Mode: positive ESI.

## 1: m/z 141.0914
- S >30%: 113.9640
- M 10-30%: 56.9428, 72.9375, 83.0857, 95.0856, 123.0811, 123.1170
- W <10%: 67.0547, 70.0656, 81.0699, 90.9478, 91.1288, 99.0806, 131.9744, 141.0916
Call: Ion C8H13O2+, likely [M+H]+ of C8H12O2; structure open. Much of the strong signal is not assigned to this ion. tR 257 s.

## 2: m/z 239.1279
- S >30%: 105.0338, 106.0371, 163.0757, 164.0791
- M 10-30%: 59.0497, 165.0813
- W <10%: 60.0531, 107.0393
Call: Main product ions: 163.0757 C10H11O2+, 105.0338 C7H5O+. Ion C13H19O4+, likely [M+H]+ of C13H18O4; structure open. Much of the strong signal is not assigned to this ion. tR 236 s.

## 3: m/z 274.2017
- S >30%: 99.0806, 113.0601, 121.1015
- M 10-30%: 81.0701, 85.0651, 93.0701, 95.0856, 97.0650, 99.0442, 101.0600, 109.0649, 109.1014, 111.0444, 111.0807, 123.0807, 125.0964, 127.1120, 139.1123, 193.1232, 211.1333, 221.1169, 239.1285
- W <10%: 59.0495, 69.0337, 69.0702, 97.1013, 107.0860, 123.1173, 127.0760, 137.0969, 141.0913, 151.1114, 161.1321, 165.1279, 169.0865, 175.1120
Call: Peaks explained: 121.1015 C9H13+, 113.0601 C6H9O2+, 99.0806 C6H11O+. Ion C14H28NO4+, likely [M+NH4]+ of C14H24O4; structure open. tR 249 s.

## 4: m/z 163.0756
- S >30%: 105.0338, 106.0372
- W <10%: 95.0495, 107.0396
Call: The ion is C10H11O2+. May be an in-source fragment. Much of the strong signal is not assigned to this ion. tR 242 s.

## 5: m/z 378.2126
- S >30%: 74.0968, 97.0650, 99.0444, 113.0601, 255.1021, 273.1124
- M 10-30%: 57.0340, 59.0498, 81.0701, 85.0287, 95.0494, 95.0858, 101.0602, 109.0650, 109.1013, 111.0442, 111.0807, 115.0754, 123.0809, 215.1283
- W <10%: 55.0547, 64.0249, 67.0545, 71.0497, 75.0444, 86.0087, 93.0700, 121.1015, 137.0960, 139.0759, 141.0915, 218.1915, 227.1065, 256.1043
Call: Ion formula probably C17H32NO8+. This scan alone may not settle the call. tR 234 s.

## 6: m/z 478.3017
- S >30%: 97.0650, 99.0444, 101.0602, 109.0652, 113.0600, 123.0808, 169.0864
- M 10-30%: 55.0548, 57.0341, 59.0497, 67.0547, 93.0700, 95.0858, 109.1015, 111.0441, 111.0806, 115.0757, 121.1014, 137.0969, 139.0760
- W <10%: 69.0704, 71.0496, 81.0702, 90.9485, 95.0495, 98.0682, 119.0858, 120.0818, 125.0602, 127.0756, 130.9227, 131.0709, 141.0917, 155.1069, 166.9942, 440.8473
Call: Assigned ions: 113.0600 C6H9O2+, 99.0444 C5H7O2+, 97.0650 C6H9O+. Ion C23H44NO9+, likely [M+NH4]+ of C23H40O9; structure open. tR 230 s.

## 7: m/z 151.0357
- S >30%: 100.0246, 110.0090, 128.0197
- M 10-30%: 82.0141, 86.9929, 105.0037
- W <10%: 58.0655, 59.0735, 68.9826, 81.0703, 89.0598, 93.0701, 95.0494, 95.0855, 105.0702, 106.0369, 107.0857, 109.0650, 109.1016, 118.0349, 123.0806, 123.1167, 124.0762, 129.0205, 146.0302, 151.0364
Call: Likely magnesium adduct ion: MgC5H7N2O2+. tR 238 s.

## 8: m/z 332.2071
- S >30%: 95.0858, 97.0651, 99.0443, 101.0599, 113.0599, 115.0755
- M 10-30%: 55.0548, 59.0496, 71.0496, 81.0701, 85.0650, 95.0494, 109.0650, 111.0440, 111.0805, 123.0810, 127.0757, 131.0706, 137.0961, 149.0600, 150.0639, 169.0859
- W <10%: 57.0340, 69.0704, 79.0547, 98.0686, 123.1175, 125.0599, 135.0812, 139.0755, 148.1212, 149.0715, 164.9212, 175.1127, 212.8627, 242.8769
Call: Main product ions: 113.0599 C6H9O2+, 97.0651 C6H9O+. Ion C16H30NO6+, likely [M+NH4]+ of C16H26O6; structure open. tR 251 s.

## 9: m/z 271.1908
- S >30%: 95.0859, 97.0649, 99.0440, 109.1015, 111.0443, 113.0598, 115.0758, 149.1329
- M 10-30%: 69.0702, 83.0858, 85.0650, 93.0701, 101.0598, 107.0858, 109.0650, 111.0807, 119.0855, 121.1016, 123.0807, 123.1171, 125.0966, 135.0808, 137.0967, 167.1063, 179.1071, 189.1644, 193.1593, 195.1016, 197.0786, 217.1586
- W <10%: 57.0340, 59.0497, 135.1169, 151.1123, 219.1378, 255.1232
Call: Main product ions: 149.1329 C11H17+, 109.1015 C8H13+. Ion C15H27O4+, likely [M+H]+ of C15H26O4; structure open. tR 246 s.

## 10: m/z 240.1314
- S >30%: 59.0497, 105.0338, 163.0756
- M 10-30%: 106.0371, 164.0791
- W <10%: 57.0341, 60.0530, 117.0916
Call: Ion C13H19O4+, likely [M+H]+ of C13H18O4; structure open. Likely class: Benzene and substituted derivatives. What was isolated is the M+1 isotope of that ion. tR 242 s.

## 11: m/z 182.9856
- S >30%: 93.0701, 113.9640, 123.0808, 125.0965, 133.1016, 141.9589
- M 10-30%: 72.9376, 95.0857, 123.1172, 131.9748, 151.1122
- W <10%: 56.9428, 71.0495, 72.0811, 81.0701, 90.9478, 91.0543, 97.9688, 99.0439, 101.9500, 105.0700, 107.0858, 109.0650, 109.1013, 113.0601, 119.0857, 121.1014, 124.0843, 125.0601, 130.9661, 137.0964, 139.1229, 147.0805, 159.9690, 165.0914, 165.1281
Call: Likely iron adduct ion: FeC5H7N2O2+. tR 256 s.

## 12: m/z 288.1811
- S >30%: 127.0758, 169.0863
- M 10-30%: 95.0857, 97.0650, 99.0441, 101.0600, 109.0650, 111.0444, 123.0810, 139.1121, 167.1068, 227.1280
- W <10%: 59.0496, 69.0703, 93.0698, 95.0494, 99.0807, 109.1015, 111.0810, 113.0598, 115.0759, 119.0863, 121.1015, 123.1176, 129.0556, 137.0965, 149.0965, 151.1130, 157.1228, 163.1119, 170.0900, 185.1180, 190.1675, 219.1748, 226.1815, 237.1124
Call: Peaks explained: 169.0863 C9H13O3+, 127.0758 C7H11O2+, 101.0600 C5H9O2+. Ion C14H26NO5+, likely [M+NH4]+ of C14H22O5; structure open. tR 247 s.

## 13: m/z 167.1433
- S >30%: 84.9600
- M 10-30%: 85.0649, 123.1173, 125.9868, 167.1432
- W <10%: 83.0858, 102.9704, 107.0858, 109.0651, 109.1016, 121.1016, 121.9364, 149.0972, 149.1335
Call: Fragment formulas: 123.1173 C9H15+, 107.0858 C8H11+, 85.0649 C5H9O+. The ion is C11H19O+. Much of the strong signal is not assigned to this ion. tR 233 s.

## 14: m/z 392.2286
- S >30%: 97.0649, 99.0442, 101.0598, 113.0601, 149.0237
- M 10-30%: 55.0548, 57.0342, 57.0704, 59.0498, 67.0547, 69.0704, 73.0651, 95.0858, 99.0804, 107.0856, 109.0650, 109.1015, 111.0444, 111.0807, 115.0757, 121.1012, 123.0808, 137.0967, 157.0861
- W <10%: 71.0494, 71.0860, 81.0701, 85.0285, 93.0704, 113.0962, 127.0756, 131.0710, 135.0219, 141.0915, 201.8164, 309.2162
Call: Ion C18H34NO8+, likely [M+NH4]+ of C18H30O8; structure open. This scan alone may not settle the call. tR 236 s.

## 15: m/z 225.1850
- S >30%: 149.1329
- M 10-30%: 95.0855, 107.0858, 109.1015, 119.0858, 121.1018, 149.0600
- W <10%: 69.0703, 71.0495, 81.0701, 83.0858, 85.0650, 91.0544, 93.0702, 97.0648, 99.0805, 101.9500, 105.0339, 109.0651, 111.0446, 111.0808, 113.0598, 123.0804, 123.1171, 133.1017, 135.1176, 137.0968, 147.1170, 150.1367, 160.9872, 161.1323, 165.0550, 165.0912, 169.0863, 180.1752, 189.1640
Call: Peaks explained: 149.1329 C11H17+, 109.1015 C8H13+. Ion C14H25O2+, likely [M+H]+ of C14H24O2; structure open. tR 239 s.

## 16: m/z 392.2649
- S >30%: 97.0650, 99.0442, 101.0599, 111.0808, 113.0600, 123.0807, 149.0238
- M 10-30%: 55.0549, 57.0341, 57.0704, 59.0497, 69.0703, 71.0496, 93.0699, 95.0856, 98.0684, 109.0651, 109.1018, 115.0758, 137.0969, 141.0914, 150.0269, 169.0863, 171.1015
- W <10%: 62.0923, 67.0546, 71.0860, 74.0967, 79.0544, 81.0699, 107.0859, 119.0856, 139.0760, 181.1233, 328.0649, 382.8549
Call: Ion C19H38NO7+, likely [M+NH4]+ of C19H34O7; structure open. tR 256 s.

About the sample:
Source: Homo sapiens
Instrument: Q Exactive
Sample: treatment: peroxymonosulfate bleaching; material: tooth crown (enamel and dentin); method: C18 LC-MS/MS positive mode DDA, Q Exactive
Dataset: phase 3 300 human teeth samples
